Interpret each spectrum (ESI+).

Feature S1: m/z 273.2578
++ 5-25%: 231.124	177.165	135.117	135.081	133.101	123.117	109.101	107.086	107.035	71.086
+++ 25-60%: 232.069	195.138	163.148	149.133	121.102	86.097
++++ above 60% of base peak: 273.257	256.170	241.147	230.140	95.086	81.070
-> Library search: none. No confident formula. Small ions: 163.148 C12H19+, 149.133 C11H17+, 135.117 C10H15+, 133.101 C10H13+, 123.117 C9H15+, 121.102 C9H13+, 109.101 C8H13+, 107.086 C8H11+, 95.086 C7H11+, 81.070 C6H9+, 71.086 C5H11+. RT 4.9 min.

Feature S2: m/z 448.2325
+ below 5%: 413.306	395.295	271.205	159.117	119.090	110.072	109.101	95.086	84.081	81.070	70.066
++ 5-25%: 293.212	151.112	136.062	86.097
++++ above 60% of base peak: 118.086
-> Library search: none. No confident formula. Small ions: 151.112 C10H15O+, 118.086 C5H12NO2+, 86.097 C5H12N+. RT 3.6 min.

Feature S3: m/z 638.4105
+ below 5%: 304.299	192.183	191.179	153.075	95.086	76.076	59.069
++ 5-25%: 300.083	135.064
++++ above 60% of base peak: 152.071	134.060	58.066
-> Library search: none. Candidate ion formulas, none certain: C31H60NO12+, score 0.45. Small ions: 58.066 C3H8N+. RT 5.1 min.

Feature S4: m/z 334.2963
++ 5-25%: 261.221	243.211	195.138	147.117	137.133	135.117	133.101	121.101	107.086	93.070	83.086	69.070
+++ 25-60%: 280.236	149.133	123.117	113.096	109.101	85.101	67.055
++++ above 60% of base peak: 279.232	95.086	81.070
-> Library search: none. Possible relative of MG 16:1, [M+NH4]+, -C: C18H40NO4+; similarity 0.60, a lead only. Candidate ion formulas, none certain: C18H40NO4+, score 0.24. Small ions: 133.101 C10H13+, 123.117 C9H15+, 121.101 C9H13+, 109.101 C8H13+, 107.086 C8H11+, 95.086 C7H11+, 93.070 C7H9+, 85.101 C6H13+, 83.086 C6H11+, 81.070 C6H9+, 69.070 C5H9+, 67.055 C5H7+. RT 4.0 min.

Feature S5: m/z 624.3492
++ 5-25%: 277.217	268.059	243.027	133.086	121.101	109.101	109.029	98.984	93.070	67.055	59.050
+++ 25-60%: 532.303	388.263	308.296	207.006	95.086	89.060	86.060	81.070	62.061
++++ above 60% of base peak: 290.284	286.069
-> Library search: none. Candidate ion formulas, none certain: C29H55NO11P+, score 0.08. Small ions: 121.101 C9H13+, 109.101 C8H13+, 109.029 C6H5O2+, 95.086 C7H11+, 93.070 C7H9+, 89.060 C4H9O2+, 86.060 C4H8NO+, 81.070 C6H9+, 67.055 C5H7+, 62.061 C2H8NO+, 59.050 C3H7O+. Commonly read as 89.060 (polyethylene glycol unit), though other structures fit. RT 5.1 min.

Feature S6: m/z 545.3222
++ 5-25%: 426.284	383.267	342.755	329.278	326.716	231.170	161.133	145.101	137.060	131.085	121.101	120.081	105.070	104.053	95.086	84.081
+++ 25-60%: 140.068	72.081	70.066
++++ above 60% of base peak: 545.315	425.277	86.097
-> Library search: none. No confident formula. Small ions: 161.133 C12H17+, 145.101 C11H13+, 131.085 C10H11+, 121.101 C9H13+, 105.070 C8H9+, 95.086 C7H11+, 86.097 C5H12N+, 84.081 C5H10N+, 72.081 C4H10N+, 70.066 C4H8N+. Commonly read as 86.097 (leucine or isoleucine immonium), 70.066 (proline immonium), though other structures fit. RT 3.8 min.

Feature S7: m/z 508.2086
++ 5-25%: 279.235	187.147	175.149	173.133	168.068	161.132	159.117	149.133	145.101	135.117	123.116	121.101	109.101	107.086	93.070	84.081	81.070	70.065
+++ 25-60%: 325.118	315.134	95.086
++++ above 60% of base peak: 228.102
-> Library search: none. No confident formula. Small ions: 173.133 C13H17+, 161.132 C12H17+, 159.117 C12H15+, 149.133 C11H17+, 145.101 C11H13+, 135.117 C10H15+, 123.116 C9H15+, 121.101 C9H13+, 109.101 C8H13+, 107.086 C8H11+, 95.086 C7H11+, 93.070 C7H9+, 84.081 C5H10N+, 81.070 C6H9+, 70.065 C4H8N+. RT 4.0 min.

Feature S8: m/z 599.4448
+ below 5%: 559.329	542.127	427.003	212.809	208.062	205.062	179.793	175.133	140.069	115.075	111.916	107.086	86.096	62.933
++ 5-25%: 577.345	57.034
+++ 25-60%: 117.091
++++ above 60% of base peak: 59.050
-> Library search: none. No confident formula. Small ions: 59.050 C3H7O+, 57.034 C3H5O+. RT 4.6 min.

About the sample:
Source: Mus musculus
Mass spectrometer: Q Exactive
Study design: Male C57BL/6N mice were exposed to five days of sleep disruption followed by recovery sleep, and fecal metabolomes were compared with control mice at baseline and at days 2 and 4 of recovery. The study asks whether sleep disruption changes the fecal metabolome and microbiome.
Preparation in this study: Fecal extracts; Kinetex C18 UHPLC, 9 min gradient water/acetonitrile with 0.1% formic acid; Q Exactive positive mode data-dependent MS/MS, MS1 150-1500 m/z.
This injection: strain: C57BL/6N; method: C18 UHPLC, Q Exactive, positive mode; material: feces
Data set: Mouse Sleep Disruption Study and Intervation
